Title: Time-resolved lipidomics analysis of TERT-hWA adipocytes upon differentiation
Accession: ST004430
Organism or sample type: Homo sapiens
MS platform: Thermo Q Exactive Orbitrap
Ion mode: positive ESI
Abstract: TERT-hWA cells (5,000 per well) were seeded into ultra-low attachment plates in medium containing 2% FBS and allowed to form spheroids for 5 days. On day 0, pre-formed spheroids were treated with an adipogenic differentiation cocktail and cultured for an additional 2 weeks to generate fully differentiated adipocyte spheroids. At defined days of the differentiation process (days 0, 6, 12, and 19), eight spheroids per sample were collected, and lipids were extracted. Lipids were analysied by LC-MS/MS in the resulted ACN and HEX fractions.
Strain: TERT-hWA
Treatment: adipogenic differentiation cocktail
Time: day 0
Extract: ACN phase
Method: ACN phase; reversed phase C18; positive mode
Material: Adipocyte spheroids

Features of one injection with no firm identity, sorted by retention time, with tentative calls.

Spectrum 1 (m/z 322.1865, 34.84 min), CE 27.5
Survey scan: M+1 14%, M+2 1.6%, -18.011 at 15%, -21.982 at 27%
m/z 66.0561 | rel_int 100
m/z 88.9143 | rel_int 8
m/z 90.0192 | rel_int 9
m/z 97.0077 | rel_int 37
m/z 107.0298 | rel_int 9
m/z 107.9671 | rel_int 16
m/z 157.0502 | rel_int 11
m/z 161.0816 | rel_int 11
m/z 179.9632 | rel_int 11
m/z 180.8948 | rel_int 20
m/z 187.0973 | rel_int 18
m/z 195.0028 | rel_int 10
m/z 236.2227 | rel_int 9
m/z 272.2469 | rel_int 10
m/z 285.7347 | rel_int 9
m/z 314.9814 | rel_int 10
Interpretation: Small ions: 161.0816 C7H13O4+. No confident formula. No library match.

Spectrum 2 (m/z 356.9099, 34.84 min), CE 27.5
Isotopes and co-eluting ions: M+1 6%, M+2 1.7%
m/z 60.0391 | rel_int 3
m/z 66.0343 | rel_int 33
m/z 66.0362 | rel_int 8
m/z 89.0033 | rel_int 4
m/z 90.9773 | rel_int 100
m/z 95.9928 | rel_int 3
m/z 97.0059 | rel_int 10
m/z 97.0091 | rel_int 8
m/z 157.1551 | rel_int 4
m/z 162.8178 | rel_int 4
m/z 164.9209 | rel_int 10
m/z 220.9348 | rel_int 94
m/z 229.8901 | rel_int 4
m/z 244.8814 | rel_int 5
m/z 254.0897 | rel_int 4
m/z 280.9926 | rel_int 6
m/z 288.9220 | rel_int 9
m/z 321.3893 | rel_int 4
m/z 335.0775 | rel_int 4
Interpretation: Likely inorganic or metal-containing ion. A better scan would help confirm this. (p = 0.78)

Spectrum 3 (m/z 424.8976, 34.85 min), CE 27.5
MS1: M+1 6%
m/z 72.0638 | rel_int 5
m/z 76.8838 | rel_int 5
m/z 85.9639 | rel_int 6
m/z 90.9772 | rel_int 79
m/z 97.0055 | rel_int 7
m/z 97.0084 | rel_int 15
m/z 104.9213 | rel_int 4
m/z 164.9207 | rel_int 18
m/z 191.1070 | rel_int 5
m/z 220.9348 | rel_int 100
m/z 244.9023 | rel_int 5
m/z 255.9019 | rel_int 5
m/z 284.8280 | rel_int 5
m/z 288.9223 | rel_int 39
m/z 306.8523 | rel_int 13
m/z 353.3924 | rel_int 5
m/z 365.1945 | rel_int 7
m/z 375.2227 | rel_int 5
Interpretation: Likely inorganic or metal-containing ion. A better scan would help confirm this. (p = 0.78)
